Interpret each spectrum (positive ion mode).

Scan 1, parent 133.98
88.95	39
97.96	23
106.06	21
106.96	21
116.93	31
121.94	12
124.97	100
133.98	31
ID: Likely inorganic or metal-containing ion. This scan alone may not settle the call. Confidence 0.68. Observed at 160 s.

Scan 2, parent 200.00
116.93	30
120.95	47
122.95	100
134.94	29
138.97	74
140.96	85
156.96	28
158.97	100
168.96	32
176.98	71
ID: Likely inorganic or metal-containing ion. This scan alone may not settle the call. Confidence 0.75. Observed at 165 s.

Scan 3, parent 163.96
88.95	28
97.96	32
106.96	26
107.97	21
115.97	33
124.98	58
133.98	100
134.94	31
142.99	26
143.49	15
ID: Likely inorganic or metal-containing ion. This scan alone may not settle the call. Confidence 0.78. Observed at 165 s.

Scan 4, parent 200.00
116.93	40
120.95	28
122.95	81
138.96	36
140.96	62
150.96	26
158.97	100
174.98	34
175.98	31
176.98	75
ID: Likely inorganic or metal-containing ion. This scan alone may not settle the call. Confidence 0.63. Observed at 166 s.

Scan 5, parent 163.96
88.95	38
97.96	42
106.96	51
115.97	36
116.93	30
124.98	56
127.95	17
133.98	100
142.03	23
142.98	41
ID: Likely inorganic or metal-containing ion. This scan alone may not settle the call. Confidence 0.77. Observed at 166 s.

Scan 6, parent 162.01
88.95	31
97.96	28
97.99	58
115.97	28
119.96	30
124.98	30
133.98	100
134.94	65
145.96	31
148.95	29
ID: Likely inorganic or metal-containing ion. This scan alone may not settle the call. Confidence 0.78. Observed at 166 s.

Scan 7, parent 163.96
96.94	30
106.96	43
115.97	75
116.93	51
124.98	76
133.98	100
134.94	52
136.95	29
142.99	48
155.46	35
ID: Likely inorganic or metal-containing ion. This scan alone may not settle the call. Confidence 0.77. Observed at 167 s.

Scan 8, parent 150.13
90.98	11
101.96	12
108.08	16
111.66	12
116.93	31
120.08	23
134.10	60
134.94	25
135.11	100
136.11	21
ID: Tentative composition C10H16N+. This scan alone may not settle the call. Confidence 0.86. Observed at 169 s.

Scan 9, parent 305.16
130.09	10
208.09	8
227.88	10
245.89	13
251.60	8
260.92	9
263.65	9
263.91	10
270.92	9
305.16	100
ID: Tentative composition C14H25O7+. The call may need more than this one scan. Observed at 172 s.

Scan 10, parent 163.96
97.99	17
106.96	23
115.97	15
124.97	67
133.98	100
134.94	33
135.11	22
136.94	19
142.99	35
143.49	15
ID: Likely inorganic or metal-containing ion. This scan alone may not settle the call. Confidence 0.72. Observed at 173 s.

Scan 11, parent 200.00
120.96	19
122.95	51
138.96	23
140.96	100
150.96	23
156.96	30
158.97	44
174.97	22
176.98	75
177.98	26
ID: Likely inorganic or metal-containing ion. This scan alone may not settle the call. Confidence 0.60. Observed at 174 s.

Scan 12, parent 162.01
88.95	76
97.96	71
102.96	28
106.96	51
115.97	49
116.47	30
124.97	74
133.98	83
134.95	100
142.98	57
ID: Likely inorganic or metal-containing ion. This scan alone may not settle the call. Confidence 0.65. Observed at 175 s.

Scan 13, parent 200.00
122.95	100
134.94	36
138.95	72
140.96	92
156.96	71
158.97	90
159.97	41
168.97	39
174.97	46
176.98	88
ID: Likely inorganic or metal-containing ion. This scan alone may not settle the call. Confidence 0.77. Observed at 176 s.

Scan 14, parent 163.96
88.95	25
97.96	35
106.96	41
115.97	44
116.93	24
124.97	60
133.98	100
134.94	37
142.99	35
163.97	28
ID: Likely inorganic or metal-containing ion. This scan alone may not settle the call. Confidence 0.78. Observed at 176 s.

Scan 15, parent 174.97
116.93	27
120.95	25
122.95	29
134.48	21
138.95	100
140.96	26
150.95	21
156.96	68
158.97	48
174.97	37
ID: Tentative composition C2H7O5S2+. This scan alone may not settle the call. Observed at 176 s.

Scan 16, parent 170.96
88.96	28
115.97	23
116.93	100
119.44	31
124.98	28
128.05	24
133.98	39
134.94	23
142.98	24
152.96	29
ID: Likely inorganic or metal-containing ion. This scan alone may not settle the call. Confidence 0.76. Observed at 178 s.

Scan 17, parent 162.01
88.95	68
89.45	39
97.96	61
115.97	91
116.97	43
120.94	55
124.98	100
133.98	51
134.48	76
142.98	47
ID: Likely inorganic or metal-containing ion. This scan alone may not settle the call. Confidence 0.78. Observed at 182 s.

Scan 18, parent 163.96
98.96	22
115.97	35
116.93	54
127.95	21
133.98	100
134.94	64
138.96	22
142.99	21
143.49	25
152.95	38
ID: Likely inorganic or metal-containing ion. This scan alone may not settle the call. Confidence 0.76. Observed at 183 s.

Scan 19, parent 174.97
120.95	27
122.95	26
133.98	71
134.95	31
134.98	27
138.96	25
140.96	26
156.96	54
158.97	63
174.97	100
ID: Tentative composition C2H7O5S2+. This scan alone may not settle the call. Observed at 185 s.

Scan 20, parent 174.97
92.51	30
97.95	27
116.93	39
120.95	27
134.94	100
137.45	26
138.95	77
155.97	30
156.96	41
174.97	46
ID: Tentative composition C2H7O5S2+. This scan alone may not settle the call. Observed at 187 s.

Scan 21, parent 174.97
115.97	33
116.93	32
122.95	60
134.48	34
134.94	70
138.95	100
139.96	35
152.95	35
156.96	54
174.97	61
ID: Tentative composition C2H7O5S2+. This scan alone may not settle the call. Observed at 196 s.

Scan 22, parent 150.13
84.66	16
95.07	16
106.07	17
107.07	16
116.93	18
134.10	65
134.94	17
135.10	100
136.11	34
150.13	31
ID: The ion is C10H16N+. Likely class: Pyridines and derivatives. This scan alone may not settle the call. Confidence 0.93. Observed at 200 s.

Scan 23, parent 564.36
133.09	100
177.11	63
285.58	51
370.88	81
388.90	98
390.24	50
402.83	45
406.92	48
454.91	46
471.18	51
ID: The ion is C24H54NO13+. This scan alone may not settle the call. Observed at 201 s.

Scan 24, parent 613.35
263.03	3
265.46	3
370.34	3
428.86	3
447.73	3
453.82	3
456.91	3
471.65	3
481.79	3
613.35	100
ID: Tentative composition C26H54NaO14+. This ion alone may not settle the call. Observed at 205 s.

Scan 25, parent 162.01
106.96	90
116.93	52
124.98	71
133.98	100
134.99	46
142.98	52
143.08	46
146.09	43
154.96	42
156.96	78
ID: Likely inorganic or metal-containing ion. This scan alone may not settle the call. Confidence 0.51. Observed at 205 s.

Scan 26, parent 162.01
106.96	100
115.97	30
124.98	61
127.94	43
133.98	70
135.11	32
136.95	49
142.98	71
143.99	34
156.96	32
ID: Likely inorganic or metal-containing ion. This scan alone may not settle the call. Confidence 0.75. Observed at 209 s.

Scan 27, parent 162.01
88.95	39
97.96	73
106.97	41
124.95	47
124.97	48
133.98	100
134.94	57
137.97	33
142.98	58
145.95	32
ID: Likely inorganic or metal-containing ion. This scan alone may not settle the call. Confidence 0.74. Observed at 211 s.

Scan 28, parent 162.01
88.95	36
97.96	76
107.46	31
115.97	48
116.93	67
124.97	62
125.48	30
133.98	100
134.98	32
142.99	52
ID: Likely inorganic or metal-containing ion. This scan alone may not settle the call. Confidence 0.77. Observed at 212 s.

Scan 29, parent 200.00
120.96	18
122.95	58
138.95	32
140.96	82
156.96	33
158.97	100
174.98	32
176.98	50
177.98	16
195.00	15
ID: Likely inorganic or metal-containing ion. This scan alone may not settle the call. Confidence 0.75. Observed at 269 s.

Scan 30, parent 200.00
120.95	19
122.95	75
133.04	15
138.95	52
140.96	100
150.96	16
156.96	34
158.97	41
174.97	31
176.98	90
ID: Likely inorganic or metal-containing ion. This scan alone may not settle the call. Confidence 0.74. Observed at 271 s.

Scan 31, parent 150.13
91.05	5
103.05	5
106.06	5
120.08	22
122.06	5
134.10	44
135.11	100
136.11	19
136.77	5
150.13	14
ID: Tentative composition C10H16N+. This scan alone may not settle the call. Confidence 0.72. Observed at 301 s.

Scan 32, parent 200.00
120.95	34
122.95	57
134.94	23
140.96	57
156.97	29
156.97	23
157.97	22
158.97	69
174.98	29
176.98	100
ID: Likely inorganic or metal-containing ion. This scan alone may not settle the call. Confidence 0.77. Observed at 302 s.

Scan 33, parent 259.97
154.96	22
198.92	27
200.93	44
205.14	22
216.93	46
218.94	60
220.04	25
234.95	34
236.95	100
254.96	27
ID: Tentative composition C5H7ClNO7S+. This scan alone may not settle the call. Observed at 308 s.

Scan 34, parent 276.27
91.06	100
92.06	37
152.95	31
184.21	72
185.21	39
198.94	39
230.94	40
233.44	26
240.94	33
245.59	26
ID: Tentative composition C19H34N+. This scan alone may not settle the call. Observed at 330 s.

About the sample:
Source: Homo sapiens
Instrument: maXis
Preparation in this study: Mucus samples analysed by UPLC-MS/MS on a maXis QTOF instrument.
Material: sinus mucus
Title: CF sinusitis samples
Tags: cystic fibrosis, sinusitis, sputum
MassIVE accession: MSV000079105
